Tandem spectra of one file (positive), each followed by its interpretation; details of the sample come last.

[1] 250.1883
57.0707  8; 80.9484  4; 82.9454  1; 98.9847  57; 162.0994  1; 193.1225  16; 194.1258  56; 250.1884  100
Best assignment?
Mass differences fit C4H8 to 194.1258. By mass alone: 57.0707 C4H9+. RT 11.4 min.

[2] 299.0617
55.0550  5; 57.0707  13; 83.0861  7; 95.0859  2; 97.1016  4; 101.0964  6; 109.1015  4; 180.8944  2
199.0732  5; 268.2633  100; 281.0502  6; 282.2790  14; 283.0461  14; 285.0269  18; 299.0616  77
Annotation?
By mass alone: 83.0861 C6H11+, 57.0707 C4H9+. RT 11.7 min.

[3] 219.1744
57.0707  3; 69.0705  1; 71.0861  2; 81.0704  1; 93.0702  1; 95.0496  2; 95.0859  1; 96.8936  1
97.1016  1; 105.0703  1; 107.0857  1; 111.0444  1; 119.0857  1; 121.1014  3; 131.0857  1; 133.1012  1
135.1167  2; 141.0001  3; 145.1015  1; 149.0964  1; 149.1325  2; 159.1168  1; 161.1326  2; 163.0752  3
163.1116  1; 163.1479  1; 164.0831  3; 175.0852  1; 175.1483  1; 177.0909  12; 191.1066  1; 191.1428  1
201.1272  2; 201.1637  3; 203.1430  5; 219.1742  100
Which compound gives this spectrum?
Composition C15H23O+; not identified further. RT 11.0 min.

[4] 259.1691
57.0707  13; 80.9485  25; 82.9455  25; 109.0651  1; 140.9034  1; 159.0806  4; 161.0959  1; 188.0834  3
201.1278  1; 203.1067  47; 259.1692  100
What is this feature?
Composition C17H23O2+; not identified further. This scan alone may not settle the call. (p = 0.96). RT 11.6 min.
Fragment ions: m/z 57.0707 C4H9+; m/z 159.0806 C11H11O+; m/z 203.1067 C13H15O2+ (loss of C4H8); m/z 259.1692 precursor

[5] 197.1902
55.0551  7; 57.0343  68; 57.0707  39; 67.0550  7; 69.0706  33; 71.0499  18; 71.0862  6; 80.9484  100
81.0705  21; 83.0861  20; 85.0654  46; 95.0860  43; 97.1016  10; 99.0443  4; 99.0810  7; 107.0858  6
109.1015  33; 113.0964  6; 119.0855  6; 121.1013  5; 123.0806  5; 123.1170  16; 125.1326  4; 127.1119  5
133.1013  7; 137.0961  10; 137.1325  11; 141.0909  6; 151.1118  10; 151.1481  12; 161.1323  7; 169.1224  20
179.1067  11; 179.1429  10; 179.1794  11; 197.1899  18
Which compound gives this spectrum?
C13H25O+; most likely C13H24O as [M+H]+. No structure assigned. (p = 0.96). RT 11.3 min.
Fragment ions: m/z 55.0551 C4H7+; m/z 57.0343 C3H5O+; m/z 57.0707 C4H9+; m/z 67.0550 C5H7+; m/z 69.0706 C5H9+; m/z 71.0499 C4H7O+; m/z 71.0862 C5H11+; m/z 81.0705 C6H9+; m/z 83.0861 C6H11+; m/z 85.0654 C5H9O+; m/z 95.0860 C7H11+; m/z 97.1016 C7H13+; m/z 99.0810 C6H11O+ (loss of C7H14); m/z 107.0858 C8H11+ (loss of C5H14O); m/z 109.1015 C8H13+ (loss of C5H12O); m/z 113.0964 C7H13O+ (loss of C6H12); m/z 123.1170 C9H15+ (loss of C4H10O); m/z 125.1326 C9H17+ (loss of C4H8O); m/z 127.1119 C8H15O+ (loss of C5H10); m/z 137.1325 C10H17+ (loss of C3H8O); m/z 151.1481 C11H19+ (loss of C2H6O); m/z 179.1794 C13H23+ (loss of H2O); m/z 197.1899 precursor

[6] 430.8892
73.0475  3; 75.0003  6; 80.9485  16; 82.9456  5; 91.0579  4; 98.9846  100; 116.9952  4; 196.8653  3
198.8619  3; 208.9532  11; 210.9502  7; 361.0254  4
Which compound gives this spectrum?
Likely inorganic or metal-containing ion. (p = 0.80). RT 11.7 min.

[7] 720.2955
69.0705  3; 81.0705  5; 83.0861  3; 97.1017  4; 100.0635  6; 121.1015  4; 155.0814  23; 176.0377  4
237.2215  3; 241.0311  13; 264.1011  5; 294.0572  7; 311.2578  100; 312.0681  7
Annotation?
Candidate ion formulas, none certain: C38H46N3O9S+, score 0.12. RT 12.3 min.

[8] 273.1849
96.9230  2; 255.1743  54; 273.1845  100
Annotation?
Tentatively Galaxolidone, CC1COC(=O)c2cc3c(cc21)C(C)(C)C(C)C3(C)C (C18H24O2, [M+H]+). (p = 0.58). RT 11.8 min.
Possible structures for C18H24O2 [M+H]+ (probability): Galaxolidone, CC1COC(=O)c2cc3c(cc21)C(C)(C)C(C)C3(C)C 58%; other 42%
Fragment ions: m/z 255.1743 C18H23O+ (loss of H2O); m/z 273.1845 precursor

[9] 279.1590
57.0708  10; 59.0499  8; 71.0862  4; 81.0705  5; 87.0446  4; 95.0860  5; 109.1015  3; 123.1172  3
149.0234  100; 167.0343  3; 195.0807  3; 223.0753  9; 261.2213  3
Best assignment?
C16H23O4+; most likely C16H22O4 as [M+H]+. No structure assigned. Likely class: Benzene and substituted derivatives. (p = 0.94). RT 11.2 min.
Possible structures for C16H22O4 [M+H]+ (probability): Dibutyl phthalate, CCCCOC(=O)c1ccccc1C(=O)OCCCC 30%; Diisobutyl phthalate, CC(C)COC(=O)c1ccccc1C(=O)OCC(C)C 7%; MEHP, CCCCC(CC)COC(=O)c1ccccc1C(=O)O 5%; other 58%
Fragment ions: m/z 57.0708 C4H9+; m/z 59.0499 C3H7O+; m/z 81.0705 C6H9+; m/z 87.0446 C4H7O2+; m/z 95.0860 C7H11+; m/z 149.0234 C8H5O3+

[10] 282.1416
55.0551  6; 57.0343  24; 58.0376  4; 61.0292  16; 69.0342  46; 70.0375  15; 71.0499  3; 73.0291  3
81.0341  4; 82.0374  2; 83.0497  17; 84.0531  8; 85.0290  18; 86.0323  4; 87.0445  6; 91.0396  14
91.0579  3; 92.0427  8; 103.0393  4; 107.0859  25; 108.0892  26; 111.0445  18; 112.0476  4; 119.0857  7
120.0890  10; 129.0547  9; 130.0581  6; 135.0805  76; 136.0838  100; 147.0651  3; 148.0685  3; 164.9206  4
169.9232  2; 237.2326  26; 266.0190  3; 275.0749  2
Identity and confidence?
Composition C15H21O5+; not identified further. What was isolated is the M+1 isotope of that ion. (p = 0.92). RT 10.5 min.

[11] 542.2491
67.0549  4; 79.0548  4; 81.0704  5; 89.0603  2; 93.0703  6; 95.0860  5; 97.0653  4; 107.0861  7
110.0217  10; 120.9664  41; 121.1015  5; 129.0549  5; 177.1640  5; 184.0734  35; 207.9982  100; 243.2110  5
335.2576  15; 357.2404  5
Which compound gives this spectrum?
By mass alone: 129.0549 C6H9O3+, 107.0861 C8H11+, 93.0703 C7H9+, 81.0704 C6H9+. RT 12.1 min.

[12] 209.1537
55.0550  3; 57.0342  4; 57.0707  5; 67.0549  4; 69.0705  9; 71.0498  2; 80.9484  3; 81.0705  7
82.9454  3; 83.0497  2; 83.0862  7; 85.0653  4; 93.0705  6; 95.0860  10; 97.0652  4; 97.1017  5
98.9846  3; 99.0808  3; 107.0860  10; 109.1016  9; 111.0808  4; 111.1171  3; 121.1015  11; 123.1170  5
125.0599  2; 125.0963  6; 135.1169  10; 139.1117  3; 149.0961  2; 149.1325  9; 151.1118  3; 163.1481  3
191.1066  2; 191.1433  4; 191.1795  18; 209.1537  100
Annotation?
Composition C13H21O2+; not identified further. (p = 1.00). RT 11.2 min.
Fragment ions: m/z 55.0550 C4H7+; m/z 57.0342 C3H5O+; m/z 57.0707 C4H9+; m/z 67.0549 C5H7+; m/z 69.0705 C5H9+; m/z 71.0498 C4H7O+; m/z 81.0705 C6H9+; m/z 83.0497 C5H7O+; m/z 83.0862 C6H11+; m/z 85.0653 C5H9O+; m/z 93.0705 C7H9+; m/z 95.0860 C7H11+; m/z 97.0652 C6H9O+; m/z 97.1017 C7H13+; m/z 99.0808 C6H11O+; m/z 107.0860 C8H11+; m/z 109.1016 C8H13+; m/z 111.0808 C7H11O+ (loss of C6H10O); m/z 111.1171 C8H15+ (loss of C5H6O2); m/z 121.1015 C9H13+ (loss of C4H8O2); m/z 123.1170 C9H15+ (loss of C4H6O2); m/z 125.0599 C7H9O2+ (loss of C6H12); m/z 125.0963 C8H13O+ (loss of C5H8O); m/z 135.1169 C10H15+ (loss of C3H6O2); m/z 139.1117 C9H15O+ (loss of C4H6O); m/z 149.0961 C10H13O+ (loss of C3H8O); m/z 149.1325 C11H17+ (loss of C2H4O2); m/z 151.1118 C10H15O+ (loss of C3H6O); m/z 163.1481 C12H19+ (loss of CH2O2); m/z 191.1433 C13H19O+ (loss of H2O); m/z 209.1537 precursor

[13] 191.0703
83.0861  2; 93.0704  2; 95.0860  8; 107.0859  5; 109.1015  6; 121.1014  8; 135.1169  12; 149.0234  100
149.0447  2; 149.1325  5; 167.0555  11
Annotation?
Best ion formula, uncertain: C11H11O3+. (p = 0.81). RT 11.9 min.
Possible structures for C11H12O4 [M+H-H2O]+ (probability): 2-propoxycarbonylbenzoic acid, CCCOC(=O)c1ccccc1C(=O)O 49%; other 51%
Fragment ions: m/z 107.0859 C8H11+ (loss of C3O3); m/z 149.0234 C8H5O3+ (loss of C3H6)

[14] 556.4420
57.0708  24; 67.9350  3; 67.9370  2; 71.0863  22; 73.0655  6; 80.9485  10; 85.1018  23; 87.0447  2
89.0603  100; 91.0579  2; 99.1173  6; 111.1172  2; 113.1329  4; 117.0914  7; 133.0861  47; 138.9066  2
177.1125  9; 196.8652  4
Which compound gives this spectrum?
[M+NH4]+ of C28H58O9; a weak lead is Octaethylene glycol monododecyl ether, CCCCCCCCCCCCOCCOCCOCCOCCOCCOCCOCCOCCO or something close to it. (p = 0.53). RT 12.1 min.
Possible structures for C28H58O9 [M+NH4]+ (probability): Octaethylene glycol monododecyl ether, CCCCCCCCCCCCOCCOCCOCCOCCOCCOCCOCCOCCO 43%; other 57%
Fragment ions: m/z 57.0708 C4H9+; m/z 71.0863 C5H11+; m/z 73.0655 C4H9O+; m/z 85.1018 C6H13+; m/z 89.0603 C4H9O2+; m/z 99.1173 C7H15+; m/z 117.0914 C6H13O2+; m/z 133.0861 C6H13O3+; m/z 177.1125 C8H17O4+

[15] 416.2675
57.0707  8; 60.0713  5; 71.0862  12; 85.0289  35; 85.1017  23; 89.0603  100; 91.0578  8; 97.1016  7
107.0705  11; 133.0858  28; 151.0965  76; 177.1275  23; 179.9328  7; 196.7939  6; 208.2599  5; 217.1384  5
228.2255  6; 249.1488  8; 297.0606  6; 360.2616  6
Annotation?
By mass alone: 107.0705 C4H11O3+, 97.1016 C7H13+, 89.0603 C4H9O2+, 85.1017 C6H13+, 85.0289 C4H5O2+, 71.0862 C5H11+, 57.0707 C4H9+. Possible markers: 89.0603 (polyethylene glycol unit). RT 12.2 min.

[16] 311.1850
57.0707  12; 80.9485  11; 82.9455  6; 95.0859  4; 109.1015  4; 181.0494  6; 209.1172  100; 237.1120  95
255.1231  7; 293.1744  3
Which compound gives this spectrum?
Best ion formula, uncertain: C17H27O5+. This scan alone may not settle the call. (p = 0.77). RT 10.6 min.
Fragment ions: m/z 57.0707 C4H9+; m/z 109.1015 C8H13+; m/z 181.0494 C9H9O4+; m/z 209.1172 C12H17O3+; m/z 237.1120 C13H17O4+ (loss of C4H10O); m/z 255.1231 C13H19O5+ (loss of C4H8)

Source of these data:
Species named by the depositors: Bathymodiolus antarcticus|1684310
Acquired on: Q Exactive
Preparation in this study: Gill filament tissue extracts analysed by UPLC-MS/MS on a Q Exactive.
Material: gill filament
Study: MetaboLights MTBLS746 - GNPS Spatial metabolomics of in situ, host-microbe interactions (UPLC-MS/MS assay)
